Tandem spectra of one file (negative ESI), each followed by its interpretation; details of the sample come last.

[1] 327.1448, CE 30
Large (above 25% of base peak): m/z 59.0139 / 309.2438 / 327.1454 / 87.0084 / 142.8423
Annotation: Tentative composition C16H23O7-. A better scan would help confirm this. Estimated probability 0.71. The spectrum may be mixed. Retention 7.2 min.
Peaks: 59.0139 = C2H3O2- | 87.0084 = C3H3O3- | 327.1454 = C16H23O7- precursor

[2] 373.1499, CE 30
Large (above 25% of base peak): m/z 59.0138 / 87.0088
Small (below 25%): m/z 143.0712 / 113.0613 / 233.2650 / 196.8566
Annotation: Tentative composition C17H25O9-. A better scan would help confirm this. Estimated probability 0.89. The spectrum may be mixed. Retention 7.2 min.
Peaks: 59.0138 = C2H3O2- | 87.0088 = C3H3O3- | 113.0613 = C6H9O2- | 143.0712 = C7H11O3-

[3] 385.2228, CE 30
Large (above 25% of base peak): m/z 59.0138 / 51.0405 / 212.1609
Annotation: Tentative composition C20H33O7-. A better scan would help confirm this. The spectrum may be mixed. Retention 7.2 min.

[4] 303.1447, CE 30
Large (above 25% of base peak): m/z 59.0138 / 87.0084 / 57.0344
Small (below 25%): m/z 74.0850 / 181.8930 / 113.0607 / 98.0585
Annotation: Tentative composition C14H23O7-. Estimated probability 0.62. The spectrum may be mixed. Retention 7.2 min.
Peaks: 57.0344 = C3H5O- | 59.0138 = C2H3O2- | 87.0084 = C3H3O3- | 113.0607 = C6H9O2-

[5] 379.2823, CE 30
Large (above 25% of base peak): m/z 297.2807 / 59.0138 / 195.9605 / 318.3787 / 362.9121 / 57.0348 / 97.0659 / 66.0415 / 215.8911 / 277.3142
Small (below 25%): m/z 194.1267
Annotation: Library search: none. No formula scored well. The spectrum may be mixed. Retention 7.2 min.

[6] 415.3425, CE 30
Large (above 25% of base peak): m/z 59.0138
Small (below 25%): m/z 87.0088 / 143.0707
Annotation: Tentative composition C24H47O5-. A better scan would help confirm this. Estimated probability 0.89. The spectrum may be mixed. Retention 7.2 min.
Peaks: 59.0138 = C2H3O2- | 87.0088 = C3H3O3- | 143.0707 = C7H11O3-

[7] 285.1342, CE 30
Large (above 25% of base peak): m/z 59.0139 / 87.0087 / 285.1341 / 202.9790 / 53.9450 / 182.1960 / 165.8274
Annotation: Tentative composition C14H21O6-. A better scan would help confirm this. Estimated probability 0.88. The spectrum may be mixed. Retention 7.2 min.
Peaks: 59.0139 = C2H3O2- | 87.0087 = C3H3O3- | 285.1341 = C14H21O6- precursor

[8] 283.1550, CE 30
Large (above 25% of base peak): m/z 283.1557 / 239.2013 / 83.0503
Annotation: Ion formula C15H23O5-; adduct and structure open. A better scan would help confirm this. The spectrum may be mixed. Retention 7.2 min.

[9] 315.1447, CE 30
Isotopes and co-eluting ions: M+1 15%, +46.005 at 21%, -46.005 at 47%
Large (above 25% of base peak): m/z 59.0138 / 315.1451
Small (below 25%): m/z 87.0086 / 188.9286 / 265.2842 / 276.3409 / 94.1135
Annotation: Ion formula C15H23O7-; adduct and structure open. A better scan would help confirm this. Estimated probability 0.93. Retention 7.2 min.
Peaks: 59.0138 = C2H3O2- | 87.0086 = C3H3O3- | 315.1451 = C15H23O7- precursor

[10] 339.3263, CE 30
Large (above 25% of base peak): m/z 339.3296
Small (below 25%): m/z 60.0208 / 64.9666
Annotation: Tentative composition C22H43O2-. A better scan would help confirm this. Estimated probability 0.88. The spectrum may be mixed. Retention 7.2 min.

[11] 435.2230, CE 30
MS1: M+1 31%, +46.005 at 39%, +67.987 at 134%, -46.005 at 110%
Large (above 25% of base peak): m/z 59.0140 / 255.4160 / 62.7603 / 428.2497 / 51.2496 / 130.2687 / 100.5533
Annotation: Tentative composition C20H35O10-. A better scan would help confirm this. Much of the strong signal is not assigned to this ion. Retention 7.2 min.

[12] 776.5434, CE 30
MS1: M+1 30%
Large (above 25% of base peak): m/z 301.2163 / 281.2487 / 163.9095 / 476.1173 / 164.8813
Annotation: Likely the lipid PC 32:1 (C40H78NO8P, [M+HCOO]-). Estimated probability 0.72. Retention 7.2 min.
Peaks: 281.2487 = C18H33O2- | 301.2163 = C20H29O2-

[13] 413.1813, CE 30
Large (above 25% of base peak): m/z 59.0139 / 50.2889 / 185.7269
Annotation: Tentative composition C20H29O9-. A better scan would help confirm this. Estimated probability 0.71. The spectrum may be mixed. Retention 7.2 min.
Peaks: 59.0139 = C2H3O2-

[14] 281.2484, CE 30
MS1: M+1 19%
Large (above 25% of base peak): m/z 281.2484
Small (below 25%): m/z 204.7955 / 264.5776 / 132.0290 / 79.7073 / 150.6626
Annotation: Tentative composition C18H33O2-. Another ion of the same compound would help confirm this. Retention 7.2 min.

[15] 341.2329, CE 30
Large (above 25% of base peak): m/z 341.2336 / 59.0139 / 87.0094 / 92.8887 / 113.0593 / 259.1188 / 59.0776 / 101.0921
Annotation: Tentative composition C19H33O5-. Possibly formed in the source. The spectrum may be mixed. Retention 7.2 min.

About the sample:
Instrument: Thermo Orbitrap ID-X Tribrid
Study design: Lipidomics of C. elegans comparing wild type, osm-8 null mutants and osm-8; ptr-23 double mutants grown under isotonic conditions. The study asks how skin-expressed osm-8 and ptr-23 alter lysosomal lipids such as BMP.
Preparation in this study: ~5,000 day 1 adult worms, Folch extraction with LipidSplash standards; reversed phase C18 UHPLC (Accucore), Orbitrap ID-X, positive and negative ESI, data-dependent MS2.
Method: negative mode lipidomics, C18
Run type: pooled QC
Sample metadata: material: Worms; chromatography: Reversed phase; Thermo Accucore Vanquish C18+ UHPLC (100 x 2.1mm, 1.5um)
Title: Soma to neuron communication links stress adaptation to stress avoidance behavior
